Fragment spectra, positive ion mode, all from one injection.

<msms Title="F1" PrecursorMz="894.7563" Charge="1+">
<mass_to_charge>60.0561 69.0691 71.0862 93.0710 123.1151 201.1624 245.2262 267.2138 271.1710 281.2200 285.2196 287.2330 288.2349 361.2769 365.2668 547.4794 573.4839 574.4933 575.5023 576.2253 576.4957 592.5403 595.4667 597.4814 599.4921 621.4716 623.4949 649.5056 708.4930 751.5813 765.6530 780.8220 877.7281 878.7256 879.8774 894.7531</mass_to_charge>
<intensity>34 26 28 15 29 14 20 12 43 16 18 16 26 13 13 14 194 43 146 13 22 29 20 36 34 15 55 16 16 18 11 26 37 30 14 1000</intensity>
<ann>"" "C5H9+" "C5H11+" "" "" "C15H21+" "C18H29+" "" "" "" "C20H29O+" "" "" "" "C22H37O4+" "" "C37H65O4+" "C37H66O4+•" "C37H67O4+" "" "C36H66NO4+" "" "" "" "C38H65NO4+•" "" "" "" "" "" "C54H85O2+ loss of C3H15NO4" "" "C57H97O6+ loss of NH3" "C56H96NO6+ loss of CH4" "" "C57H100NO6+ (precursor)"</ann>
</msms>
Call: Ion formula probably C57H100NO6+.

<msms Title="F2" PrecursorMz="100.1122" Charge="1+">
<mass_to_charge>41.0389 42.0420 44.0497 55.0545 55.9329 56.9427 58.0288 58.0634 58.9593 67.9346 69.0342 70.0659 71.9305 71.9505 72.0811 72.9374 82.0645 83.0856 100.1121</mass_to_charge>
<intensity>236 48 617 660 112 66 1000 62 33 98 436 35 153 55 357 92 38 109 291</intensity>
<ann>"C3H5+ loss of C3H9N" "" "C2H6N+ loss of C4H8" "C4H7+ loss of C2H7N" "" "" "" "" "" "" "" "" "" "" "C4H10N+ loss of C2H4" "" "" "C6H11+ loss of NH3" "C6H14N+ (precursor)"</ann>
</msms>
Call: Ion formula probably C6H14N+. The call may need more than this one scan.
Ranked candidates for C6H13N [M+H]+: 0.09 CC1CCCCN1; 0.05 Cyclohexylamine, NC1CCCCC1; 0.86 other

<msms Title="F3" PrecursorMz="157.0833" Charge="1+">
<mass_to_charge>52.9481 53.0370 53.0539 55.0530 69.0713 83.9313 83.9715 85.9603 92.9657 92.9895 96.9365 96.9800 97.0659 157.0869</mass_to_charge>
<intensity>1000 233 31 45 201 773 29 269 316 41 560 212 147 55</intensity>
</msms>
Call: Likely inorganic or metal-containing ion.

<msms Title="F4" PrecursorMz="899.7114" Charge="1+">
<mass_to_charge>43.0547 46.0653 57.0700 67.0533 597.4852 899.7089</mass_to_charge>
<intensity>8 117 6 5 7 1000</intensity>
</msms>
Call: By mass alone: 57.0700 C4H9+, 46.0653 C2H8N+, 43.0547 C3H7+. Formula: undetermined. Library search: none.

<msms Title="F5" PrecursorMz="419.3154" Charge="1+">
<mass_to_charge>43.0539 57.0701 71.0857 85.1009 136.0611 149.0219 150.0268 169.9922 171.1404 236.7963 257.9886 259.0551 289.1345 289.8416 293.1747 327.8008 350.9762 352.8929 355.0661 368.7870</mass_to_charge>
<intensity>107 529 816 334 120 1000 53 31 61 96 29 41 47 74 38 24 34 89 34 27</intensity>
<ann>"C3H7+" "C4H9+" "C5H11+" "C6H13+" "" "" "" "" "" "" "" "" "" "" "" "" "" "" "" ""</ann>
</msms>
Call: Ion formula probably C26H43O4+. The call may need more than this one scan.

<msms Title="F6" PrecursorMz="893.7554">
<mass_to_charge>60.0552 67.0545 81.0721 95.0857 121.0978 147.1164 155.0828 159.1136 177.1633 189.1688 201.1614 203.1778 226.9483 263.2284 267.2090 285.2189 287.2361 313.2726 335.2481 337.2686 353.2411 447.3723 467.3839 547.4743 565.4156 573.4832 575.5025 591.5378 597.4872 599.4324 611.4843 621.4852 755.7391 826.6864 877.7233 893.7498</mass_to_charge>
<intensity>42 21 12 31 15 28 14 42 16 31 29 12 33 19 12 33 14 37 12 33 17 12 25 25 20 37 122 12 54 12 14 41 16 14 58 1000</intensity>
<ann>"" "C5H7+" "" "C7H11+" "" "C11H15+" "" "" "C13H21+" "" "" "" "" "" "" "C18H30NaO+" "C20H31O+" "C19H37O3+" "" "" "" "" "C30H52NaO2+" "" "" "C35H66NaO4+" "" "" "C39H65O4+" "" "" "C39H66NaO4+" "" "" "C55H98NaO6+ loss of CH4" "C56H102NaO6+ (precursor)"</ann>
</msms>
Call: Ion formula probably C56H102NaO6+. The call may need more than this one scan.

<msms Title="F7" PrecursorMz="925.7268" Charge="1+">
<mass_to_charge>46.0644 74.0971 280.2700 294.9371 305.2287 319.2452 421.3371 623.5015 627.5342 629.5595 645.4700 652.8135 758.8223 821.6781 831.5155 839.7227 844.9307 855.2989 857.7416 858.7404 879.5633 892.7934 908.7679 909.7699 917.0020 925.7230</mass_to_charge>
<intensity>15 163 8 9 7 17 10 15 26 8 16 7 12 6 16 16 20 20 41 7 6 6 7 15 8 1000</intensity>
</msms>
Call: Precursor loses C3H2O3 to 839.7227. By mass alone: 46.0644 C2H8N+. Formula: undetermined. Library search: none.

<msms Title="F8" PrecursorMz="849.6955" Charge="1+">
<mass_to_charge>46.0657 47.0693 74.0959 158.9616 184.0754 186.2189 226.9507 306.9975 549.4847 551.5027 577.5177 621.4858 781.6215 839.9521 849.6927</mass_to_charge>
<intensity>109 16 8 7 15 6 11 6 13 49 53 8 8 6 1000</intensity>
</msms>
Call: Composition C53H94NaO6+; not identified further. Another ion of the same compound would help confirm this.

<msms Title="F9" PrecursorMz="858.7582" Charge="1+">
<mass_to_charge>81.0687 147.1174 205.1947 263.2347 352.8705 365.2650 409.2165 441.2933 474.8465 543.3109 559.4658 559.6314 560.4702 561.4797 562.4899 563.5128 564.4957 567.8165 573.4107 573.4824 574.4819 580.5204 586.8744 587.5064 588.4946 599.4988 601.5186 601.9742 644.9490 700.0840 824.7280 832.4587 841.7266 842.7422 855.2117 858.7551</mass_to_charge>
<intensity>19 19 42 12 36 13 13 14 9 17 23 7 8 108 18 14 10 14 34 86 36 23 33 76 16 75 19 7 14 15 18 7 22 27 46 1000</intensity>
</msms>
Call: Ion formula probably C54H100NO6+.

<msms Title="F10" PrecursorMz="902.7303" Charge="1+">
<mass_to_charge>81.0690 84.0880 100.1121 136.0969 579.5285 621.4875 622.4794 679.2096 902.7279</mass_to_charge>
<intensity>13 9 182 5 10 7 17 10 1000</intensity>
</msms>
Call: By mass alone: 100.1121 C6H14N+, 81.0690 C6H9+. Formula: undetermined. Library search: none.

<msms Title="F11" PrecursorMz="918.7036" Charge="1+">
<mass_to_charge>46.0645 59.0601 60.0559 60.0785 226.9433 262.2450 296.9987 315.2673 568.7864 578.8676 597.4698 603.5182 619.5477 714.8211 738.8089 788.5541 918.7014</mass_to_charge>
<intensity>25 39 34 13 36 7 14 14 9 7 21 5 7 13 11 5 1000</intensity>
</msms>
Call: By mass alone: 59.0601 C2H7N2+, 46.0645 C2H8N+. Formula: undetermined. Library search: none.

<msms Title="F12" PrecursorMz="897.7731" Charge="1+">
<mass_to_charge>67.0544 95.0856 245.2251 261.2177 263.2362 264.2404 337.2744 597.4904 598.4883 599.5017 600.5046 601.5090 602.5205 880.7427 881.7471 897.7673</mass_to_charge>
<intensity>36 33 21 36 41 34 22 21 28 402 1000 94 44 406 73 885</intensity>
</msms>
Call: Composition C57H102NO6+; not identified further. The selected precursor is its M+1 isotope peak.

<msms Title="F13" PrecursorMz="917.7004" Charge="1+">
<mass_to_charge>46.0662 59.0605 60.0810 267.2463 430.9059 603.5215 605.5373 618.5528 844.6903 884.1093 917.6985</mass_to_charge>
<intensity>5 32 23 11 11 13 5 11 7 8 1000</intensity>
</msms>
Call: By mass alone: 60.0810 C3H10N+, 59.0605 C2H7N2+. Formula: undetermined. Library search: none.

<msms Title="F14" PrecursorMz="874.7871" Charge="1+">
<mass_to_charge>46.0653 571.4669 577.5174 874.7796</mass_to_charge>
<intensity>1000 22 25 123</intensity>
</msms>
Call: Ion formula probably C55H104NO6+.

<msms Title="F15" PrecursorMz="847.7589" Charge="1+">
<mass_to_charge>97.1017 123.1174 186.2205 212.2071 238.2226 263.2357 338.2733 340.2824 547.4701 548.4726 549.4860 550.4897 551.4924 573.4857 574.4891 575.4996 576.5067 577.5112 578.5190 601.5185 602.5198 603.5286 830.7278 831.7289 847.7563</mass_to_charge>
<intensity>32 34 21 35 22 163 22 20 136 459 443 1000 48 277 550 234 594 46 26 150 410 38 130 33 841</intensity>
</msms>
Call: Composition C53H100NO6+; not identified further. The selected precursor is its M+1 isotope peak.

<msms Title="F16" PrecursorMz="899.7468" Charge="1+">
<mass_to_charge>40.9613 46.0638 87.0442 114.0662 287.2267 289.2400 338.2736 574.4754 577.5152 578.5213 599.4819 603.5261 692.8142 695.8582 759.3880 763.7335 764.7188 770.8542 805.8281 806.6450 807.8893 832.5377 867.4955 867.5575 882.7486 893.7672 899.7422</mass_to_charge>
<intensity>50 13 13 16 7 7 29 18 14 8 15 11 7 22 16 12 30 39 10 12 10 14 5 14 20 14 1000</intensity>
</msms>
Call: Composition C55H104KO6+; not identified further. Another ion of the same compound would help confirm this.

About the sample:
Sample origin: Homo sapiens
Mass spectrometer: 6545 Q-TOF LC/MS
Study: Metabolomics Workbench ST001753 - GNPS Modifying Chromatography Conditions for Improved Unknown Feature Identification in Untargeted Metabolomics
Tags: GNPS
MassIVE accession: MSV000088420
